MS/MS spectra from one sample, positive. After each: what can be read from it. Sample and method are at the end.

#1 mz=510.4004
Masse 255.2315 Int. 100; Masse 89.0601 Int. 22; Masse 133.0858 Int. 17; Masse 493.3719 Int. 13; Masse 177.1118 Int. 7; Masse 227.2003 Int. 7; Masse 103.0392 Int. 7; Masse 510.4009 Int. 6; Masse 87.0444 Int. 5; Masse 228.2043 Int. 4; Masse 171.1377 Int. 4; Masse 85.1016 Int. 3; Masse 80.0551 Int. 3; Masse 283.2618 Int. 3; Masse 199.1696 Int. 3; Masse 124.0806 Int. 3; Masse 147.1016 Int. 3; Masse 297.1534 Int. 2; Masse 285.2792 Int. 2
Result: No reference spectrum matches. No confident formula. Small ions: 103.0392 C4H7O3+, 89.0601 C4H9O2+. Commonly read as 89.0601 (polyethylene glycol unit), though other structures fit. RT = 8.0 min

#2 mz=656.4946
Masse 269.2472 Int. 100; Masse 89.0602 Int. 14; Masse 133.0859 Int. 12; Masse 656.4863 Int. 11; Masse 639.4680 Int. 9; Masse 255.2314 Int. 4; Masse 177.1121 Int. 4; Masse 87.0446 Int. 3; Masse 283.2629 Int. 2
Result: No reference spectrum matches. No confident formula. Small ions: 89.0602 C4H9O2+. RT = 8.0 min

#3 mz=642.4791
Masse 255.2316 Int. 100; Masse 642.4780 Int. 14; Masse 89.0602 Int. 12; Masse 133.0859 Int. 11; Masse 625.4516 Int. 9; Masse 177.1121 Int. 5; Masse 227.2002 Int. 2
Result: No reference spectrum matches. No confident formula. Small ions: 89.0602 C4H9O2+. RT = 7.9 min

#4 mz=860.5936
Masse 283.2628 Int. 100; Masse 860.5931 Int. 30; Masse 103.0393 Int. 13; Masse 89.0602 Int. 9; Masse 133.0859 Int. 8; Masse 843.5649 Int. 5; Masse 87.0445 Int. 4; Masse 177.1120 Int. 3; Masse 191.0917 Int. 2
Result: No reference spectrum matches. No confident formula. Small ions: 103.0393 C4H7O3+, 89.0602 C4H9O2+. RT = 8.1 min

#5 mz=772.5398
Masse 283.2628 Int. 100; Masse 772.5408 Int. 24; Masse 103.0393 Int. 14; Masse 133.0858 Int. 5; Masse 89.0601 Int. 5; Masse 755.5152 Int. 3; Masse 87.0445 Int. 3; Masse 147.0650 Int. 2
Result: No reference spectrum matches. No confident formula. Small ions: 103.0393 C4H7O3+, 89.0601 C4H9O2+. RT = 8.1 min

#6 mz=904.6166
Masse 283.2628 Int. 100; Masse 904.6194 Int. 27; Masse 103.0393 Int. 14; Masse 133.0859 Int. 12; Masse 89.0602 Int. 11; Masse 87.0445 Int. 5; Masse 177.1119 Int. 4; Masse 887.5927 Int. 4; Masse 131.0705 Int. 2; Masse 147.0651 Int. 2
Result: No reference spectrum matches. No confident formula. Small ions: 103.0393 C4H7O3+, 89.0602 C4H9O2+. RT = 8.1 min

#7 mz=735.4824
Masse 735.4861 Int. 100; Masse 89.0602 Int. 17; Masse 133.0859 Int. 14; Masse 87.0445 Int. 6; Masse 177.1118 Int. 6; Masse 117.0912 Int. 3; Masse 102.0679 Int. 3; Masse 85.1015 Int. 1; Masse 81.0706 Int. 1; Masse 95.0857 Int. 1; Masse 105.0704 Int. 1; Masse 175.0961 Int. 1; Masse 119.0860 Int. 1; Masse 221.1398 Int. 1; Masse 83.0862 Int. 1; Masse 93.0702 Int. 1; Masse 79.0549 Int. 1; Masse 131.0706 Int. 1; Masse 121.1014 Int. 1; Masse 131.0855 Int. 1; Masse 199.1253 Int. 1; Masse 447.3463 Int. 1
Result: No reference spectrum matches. No confident formula. Small ions: 119.0860 C9H11+, 117.0912 C6H13O2+, 105.0704 C8H9+, 95.0857 C7H11+, 93.0702 C7H9+, 89.0602 C4H9O2+, 87.0445 C4H7O2+, 85.1015 C6H13+, 83.0862 C6H11+, 81.0706 C6H9+, 79.0549 C6H7+. Commonly read as 89.0602 (polyethylene glycol unit), though other structures fit. RT = 8.0 min

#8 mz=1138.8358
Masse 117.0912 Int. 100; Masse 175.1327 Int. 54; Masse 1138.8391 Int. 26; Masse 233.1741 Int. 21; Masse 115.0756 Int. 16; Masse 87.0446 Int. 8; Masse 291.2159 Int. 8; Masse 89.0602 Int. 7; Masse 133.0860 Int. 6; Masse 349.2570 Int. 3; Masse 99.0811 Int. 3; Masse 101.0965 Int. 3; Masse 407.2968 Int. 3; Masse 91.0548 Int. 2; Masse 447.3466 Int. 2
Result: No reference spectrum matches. No confident formula. Small ions: 117.0912 C6H13O2+, 115.0756 C6H11O2+, 89.0602 C4H9O2+, 87.0446 C4H7O2+. RT = 7.9 min

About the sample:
Organism: Homo sapiens
Acquired on: Q Exactive
Method: Q Exactive
Material: feces
Dataset: AMG SeedGrant
